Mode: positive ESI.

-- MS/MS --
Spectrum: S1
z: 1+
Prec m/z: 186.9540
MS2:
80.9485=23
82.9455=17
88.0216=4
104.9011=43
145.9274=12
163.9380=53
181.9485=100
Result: Reads as inorganic or metal-containing ion. Eluted at 0.7 min.

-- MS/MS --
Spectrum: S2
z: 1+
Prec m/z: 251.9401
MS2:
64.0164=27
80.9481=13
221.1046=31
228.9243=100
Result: Reads as inorganic or metal-containing ion. This scan alone may not settle the call. Eluted at 0.7 min.

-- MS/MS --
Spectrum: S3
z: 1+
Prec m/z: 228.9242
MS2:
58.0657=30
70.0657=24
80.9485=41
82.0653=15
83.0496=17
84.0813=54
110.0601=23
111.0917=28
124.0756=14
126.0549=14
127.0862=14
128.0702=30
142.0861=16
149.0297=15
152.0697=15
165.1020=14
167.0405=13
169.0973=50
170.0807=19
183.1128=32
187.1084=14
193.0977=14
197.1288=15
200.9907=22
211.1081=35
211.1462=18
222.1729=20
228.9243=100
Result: Reads as inorganic or metal-containing ion. This scan alone may not settle the call. Eluted at 0.8 min.

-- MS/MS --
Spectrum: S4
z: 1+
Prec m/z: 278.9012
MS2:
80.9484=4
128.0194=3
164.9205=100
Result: Reads as inorganic or metal-containing ion. This scan alone may not settle the call. Eluted at 0.8 min.

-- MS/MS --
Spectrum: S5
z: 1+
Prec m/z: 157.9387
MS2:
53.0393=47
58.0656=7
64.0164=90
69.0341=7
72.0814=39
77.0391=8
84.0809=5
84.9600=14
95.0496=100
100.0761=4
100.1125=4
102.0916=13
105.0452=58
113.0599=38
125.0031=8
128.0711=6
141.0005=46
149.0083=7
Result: Not annotated. Eluted at 0.7 min.

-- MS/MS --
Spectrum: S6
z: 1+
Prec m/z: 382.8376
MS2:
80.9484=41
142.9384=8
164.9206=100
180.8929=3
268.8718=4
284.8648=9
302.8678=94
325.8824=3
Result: Reads as inorganic or metal-containing ion. Eluted at 0.8 min.

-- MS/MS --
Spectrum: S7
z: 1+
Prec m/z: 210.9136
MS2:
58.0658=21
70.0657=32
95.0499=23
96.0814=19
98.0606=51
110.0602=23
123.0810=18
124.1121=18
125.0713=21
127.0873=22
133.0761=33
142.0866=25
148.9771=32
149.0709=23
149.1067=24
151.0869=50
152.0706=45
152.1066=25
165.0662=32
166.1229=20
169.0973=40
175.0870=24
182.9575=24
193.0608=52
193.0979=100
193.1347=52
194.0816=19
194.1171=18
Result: Unassigned. Eluted at 0.8 min.

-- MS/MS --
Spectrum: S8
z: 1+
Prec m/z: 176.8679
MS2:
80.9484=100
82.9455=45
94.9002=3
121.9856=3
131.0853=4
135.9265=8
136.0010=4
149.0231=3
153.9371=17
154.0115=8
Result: Reads as inorganic or metal-containing ion. Eluted at 0.7 min.

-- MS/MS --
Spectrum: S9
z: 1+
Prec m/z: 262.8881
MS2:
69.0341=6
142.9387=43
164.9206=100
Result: Reads as inorganic or metal-containing ion. Eluted at 0.8 min.

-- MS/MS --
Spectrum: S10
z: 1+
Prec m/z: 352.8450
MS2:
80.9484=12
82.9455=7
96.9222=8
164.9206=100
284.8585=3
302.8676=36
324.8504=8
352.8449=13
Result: Reads as inorganic or metal-containing ion. Eluted at 0.8 min.

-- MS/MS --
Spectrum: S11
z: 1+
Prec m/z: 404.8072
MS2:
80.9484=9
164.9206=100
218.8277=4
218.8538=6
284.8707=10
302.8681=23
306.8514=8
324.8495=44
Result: Reads as inorganic or metal-containing ion. Eluted at 0.8 min.

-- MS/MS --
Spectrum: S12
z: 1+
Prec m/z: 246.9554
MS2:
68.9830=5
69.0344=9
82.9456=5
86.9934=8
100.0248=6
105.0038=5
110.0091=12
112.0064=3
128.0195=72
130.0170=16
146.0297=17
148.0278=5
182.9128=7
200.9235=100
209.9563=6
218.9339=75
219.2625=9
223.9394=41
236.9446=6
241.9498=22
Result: Reads as inorganic or metal-containing ion. Eluted at 0.7 min.

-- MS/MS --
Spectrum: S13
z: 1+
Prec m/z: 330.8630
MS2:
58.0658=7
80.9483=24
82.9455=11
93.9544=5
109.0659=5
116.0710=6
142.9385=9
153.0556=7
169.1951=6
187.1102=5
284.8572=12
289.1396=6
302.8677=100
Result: Reads as inorganic or metal-containing ion. Eluted at 0.8 min.

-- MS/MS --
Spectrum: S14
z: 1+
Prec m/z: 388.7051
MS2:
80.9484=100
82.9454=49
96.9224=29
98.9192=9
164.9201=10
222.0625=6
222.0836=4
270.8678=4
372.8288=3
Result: Reads as inorganic or metal-containing ion. Eluted at 0.7 min.

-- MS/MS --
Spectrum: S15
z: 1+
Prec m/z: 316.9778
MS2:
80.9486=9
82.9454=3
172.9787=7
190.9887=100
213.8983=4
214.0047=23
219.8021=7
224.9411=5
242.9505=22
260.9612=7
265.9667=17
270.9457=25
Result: Reads as inorganic or metal-containing ion. Eluted at 0.8 min.

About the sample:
Source given for the study: environmental samples
Mass spectrometer: Q Exactive
Preparation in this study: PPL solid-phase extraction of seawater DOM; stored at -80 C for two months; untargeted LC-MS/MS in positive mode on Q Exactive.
Method: LC-MS/MS positive mode, Q Exactive
Material: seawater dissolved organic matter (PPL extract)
Setting: shipboard incubation experiment
Dataset: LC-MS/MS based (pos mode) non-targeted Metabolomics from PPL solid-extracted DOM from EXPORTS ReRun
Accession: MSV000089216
